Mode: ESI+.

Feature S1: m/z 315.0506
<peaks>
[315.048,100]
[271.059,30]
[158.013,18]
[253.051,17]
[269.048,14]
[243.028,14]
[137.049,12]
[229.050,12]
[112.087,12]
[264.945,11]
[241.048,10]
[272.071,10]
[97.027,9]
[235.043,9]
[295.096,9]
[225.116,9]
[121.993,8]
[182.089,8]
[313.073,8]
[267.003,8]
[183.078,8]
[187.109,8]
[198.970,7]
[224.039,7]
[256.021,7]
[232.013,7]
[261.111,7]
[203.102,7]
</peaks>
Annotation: Best ion formula, uncertain: C16H11O7+. tR 0.4 min.

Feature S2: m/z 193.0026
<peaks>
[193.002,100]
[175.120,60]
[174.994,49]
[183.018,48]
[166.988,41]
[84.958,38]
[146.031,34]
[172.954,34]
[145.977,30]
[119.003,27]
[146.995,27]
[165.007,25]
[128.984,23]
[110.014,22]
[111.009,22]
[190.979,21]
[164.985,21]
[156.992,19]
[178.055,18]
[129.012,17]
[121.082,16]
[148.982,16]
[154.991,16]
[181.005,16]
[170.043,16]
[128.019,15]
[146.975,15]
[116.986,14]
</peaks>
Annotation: Mass differences fit CO to 165.007, C2H2O3 to 119.003. Formula: undetermined. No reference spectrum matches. tR 0.4 min.

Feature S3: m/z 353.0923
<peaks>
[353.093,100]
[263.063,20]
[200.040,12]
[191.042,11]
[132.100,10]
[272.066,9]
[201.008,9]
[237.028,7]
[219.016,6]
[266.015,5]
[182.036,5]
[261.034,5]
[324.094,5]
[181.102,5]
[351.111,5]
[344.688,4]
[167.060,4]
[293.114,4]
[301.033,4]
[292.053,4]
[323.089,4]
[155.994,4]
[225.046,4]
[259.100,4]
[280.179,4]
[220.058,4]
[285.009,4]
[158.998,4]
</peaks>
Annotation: Tentative formulas, best first: C14H17N4O5S+ 0.13. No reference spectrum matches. tR 0.5 min.

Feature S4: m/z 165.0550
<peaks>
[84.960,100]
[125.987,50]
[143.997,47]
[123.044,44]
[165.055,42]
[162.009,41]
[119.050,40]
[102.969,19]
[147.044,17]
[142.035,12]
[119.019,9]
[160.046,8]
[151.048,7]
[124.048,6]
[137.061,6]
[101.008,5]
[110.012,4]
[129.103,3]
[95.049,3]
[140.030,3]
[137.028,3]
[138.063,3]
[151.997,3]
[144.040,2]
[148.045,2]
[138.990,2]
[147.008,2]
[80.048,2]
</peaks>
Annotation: The ion is C9H9O3+. Much of the strong signal is not assigned to this ion. tR 0.4 min.

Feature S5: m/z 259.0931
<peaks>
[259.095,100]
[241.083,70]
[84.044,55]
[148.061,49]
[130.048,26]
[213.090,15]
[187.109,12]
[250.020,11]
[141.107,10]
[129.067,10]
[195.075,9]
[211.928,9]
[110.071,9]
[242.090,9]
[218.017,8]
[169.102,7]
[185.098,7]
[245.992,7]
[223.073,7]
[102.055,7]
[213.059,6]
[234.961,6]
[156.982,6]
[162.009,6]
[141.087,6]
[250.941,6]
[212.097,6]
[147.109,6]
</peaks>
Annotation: Ion C10H15N2O6+, likely [M+H]+ of C10H14N2O6; structure open. Class: Carboxylic acids and derivatives. (p = 0.81). tR 0.5 min.
Peaks:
259.095: precursor
241.083: C10H13N2O5+ (loss of H2O)
223.073: C10H11N2O4+ (loss of 2 H2O)
195.075: C9H11N2O3+ (loss of CH2O2 + H2O)
187.109: C8H15N2O3+ (loss of C2O3)
148.061: C5H10NO4+
129.067: C5H9N2O2+
102.055: C4H8NO2+
84.044: C4H6NO+
Ranked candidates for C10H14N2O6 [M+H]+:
O=C(O)CCC1N=C(O)C(CCC(=O)O)N=C1O, p=37%
PyroGlu-Glu, O=C(O)CCC(NC(=O)C1CCC(=O)N1)C(=O)O, p=21%
other, p=42%

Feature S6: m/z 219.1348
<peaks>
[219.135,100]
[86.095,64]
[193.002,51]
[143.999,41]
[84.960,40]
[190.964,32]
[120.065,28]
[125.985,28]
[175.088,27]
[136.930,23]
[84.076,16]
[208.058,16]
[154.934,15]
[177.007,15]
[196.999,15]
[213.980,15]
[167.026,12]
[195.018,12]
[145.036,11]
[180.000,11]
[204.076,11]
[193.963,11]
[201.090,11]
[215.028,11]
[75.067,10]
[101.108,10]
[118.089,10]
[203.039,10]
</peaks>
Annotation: Best ion formula, uncertain: C9H19N2O4+. A better scan would help confirm this. Much of the strong signal is not assigned to this ion. tR 0.4 min.

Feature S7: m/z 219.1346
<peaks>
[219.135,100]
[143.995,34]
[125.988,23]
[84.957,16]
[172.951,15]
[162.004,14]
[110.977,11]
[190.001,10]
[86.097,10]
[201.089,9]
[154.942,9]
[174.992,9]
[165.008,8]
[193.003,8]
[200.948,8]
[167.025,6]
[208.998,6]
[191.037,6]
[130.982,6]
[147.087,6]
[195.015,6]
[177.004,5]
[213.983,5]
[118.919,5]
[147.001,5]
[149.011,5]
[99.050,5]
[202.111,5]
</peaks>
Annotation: The ion is C9H19N2O4+. A better scan would help confirm this. tR 0.4 min.

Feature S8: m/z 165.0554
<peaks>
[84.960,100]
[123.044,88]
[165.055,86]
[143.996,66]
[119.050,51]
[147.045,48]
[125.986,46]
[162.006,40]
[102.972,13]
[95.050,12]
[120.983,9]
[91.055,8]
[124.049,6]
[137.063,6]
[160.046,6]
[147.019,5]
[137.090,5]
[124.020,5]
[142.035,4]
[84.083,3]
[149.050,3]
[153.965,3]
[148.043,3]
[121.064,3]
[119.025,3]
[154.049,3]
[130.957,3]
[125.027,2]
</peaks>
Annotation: The ion is C9H9O3+. tR 0.5 min.

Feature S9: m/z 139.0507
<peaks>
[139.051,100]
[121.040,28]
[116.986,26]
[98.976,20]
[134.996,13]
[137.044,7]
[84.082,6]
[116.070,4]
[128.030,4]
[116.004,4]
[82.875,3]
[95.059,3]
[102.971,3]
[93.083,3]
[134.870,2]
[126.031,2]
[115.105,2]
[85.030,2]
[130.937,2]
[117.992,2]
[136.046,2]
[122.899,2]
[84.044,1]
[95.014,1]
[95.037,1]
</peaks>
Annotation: Ion C6H7N2O2+, likely [M+H]+ of C6H6N2O2; structure open. tR 0.4 min.

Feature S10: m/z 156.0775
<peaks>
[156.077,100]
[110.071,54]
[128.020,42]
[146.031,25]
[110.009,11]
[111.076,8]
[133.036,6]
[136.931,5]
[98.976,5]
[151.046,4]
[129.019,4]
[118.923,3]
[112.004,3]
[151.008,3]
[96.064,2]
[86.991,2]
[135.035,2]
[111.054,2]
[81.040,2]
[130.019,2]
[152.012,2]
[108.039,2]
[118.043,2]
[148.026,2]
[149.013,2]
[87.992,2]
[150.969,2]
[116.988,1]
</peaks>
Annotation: [M+H]+ of C6H9N3O2, probably histidine, NC(Cc1c[nH]cn1)C(=O)O. tR 0.4 min.

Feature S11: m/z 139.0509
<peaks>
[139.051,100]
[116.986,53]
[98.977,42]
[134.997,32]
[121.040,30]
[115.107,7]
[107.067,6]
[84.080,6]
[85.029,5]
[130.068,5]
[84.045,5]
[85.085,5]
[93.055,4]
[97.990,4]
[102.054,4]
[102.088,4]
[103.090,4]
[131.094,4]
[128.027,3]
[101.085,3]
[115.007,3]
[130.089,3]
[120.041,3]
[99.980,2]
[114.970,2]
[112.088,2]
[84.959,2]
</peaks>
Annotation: The ion is C6H7N2O2+. tR 0.4 min.

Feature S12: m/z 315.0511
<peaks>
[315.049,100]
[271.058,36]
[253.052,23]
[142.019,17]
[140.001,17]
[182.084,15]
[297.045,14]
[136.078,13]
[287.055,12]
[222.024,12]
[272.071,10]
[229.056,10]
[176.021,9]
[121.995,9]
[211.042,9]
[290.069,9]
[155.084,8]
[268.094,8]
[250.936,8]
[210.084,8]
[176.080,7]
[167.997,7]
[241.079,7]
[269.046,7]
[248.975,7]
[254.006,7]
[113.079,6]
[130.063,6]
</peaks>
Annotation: Mass differences fit CO to 287.055, CH2O2 to 269.046. Formula: undetermined. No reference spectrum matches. tR 0.4 min.

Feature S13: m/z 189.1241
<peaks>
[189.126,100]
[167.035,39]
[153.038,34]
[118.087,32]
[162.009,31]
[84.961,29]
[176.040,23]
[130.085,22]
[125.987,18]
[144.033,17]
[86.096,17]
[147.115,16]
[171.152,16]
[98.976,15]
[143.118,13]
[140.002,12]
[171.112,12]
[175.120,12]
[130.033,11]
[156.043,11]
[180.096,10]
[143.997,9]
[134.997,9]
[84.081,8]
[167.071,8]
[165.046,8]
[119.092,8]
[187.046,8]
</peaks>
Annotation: Best ion formula, uncertain: C8H17N2O3+. Much of the strong signal is not assigned to this ion. tR 0.5 min.

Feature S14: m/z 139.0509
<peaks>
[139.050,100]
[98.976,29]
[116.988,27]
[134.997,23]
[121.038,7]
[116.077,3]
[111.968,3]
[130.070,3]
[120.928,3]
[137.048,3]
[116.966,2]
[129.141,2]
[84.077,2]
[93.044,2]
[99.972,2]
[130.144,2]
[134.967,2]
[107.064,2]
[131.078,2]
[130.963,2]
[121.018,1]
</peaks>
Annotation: The ion is C6H7N2O2+. tR 0.5 min.

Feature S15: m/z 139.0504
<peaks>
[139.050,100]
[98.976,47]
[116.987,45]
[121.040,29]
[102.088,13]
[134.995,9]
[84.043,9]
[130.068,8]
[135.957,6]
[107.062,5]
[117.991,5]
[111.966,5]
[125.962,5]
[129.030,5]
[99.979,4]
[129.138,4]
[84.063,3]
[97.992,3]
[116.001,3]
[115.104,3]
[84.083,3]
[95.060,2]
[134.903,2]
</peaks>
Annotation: Ion C6H7N2O2+, likely [M+H]+ of C6H6N2O2; structure open. tR 0.5 min.

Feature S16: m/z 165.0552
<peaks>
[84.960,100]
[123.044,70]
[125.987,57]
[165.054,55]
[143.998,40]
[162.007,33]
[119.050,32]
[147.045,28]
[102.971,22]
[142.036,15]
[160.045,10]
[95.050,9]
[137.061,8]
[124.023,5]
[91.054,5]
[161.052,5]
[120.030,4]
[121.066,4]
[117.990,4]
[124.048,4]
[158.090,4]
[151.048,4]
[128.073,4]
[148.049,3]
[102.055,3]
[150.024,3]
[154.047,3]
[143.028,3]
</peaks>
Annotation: The ion is C9H9O3+. Much of the strong signal is not assigned to this ion. tR 0.4 min.

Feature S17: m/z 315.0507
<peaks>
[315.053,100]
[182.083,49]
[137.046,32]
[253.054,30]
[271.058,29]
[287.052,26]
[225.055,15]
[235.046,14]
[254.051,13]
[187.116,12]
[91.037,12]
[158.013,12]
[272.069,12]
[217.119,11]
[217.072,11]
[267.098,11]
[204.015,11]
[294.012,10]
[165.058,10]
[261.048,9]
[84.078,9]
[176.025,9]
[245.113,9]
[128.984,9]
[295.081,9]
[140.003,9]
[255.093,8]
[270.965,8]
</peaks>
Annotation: Best ion formula, uncertain: C16H12ClN2O3+. A better scan would help confirm this. tR 0.5 min.

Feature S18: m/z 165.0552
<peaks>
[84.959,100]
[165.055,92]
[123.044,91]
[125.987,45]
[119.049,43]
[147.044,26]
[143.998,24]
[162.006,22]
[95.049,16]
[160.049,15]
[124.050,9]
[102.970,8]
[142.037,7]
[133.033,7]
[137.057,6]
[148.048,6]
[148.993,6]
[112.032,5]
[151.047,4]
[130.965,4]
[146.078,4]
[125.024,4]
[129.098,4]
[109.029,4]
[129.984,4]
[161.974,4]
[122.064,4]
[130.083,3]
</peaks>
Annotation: The ion is C9H9O3+. tR 0.5 min.

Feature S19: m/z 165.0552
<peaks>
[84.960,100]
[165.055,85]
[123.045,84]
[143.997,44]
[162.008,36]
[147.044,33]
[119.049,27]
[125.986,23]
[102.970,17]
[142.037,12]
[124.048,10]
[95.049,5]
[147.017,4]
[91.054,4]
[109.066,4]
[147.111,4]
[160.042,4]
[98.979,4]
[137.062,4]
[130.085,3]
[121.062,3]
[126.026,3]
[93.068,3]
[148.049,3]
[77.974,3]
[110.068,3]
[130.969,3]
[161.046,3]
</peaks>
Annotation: The ion is C9H9O3+. Much of the strong signal is not assigned to this ion. tR 0.4 min.

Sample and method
Species: Mus musculus
Acquired on: maXis
Study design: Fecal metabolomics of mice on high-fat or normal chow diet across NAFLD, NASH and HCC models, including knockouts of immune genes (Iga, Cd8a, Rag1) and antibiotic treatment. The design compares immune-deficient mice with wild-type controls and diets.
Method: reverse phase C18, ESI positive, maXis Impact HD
Extract: ethanol-water (9:1)
Antibiotics: ampicillin, vancomycin, neomycin, metronidazole
Strain: C57Bl/6
Time: 11 months
Genotype: Cd8a knockout
Health: NASH, obesity, HCC,CD8KO, ABX
Treatment: high-fat diet
Material: feces
Project: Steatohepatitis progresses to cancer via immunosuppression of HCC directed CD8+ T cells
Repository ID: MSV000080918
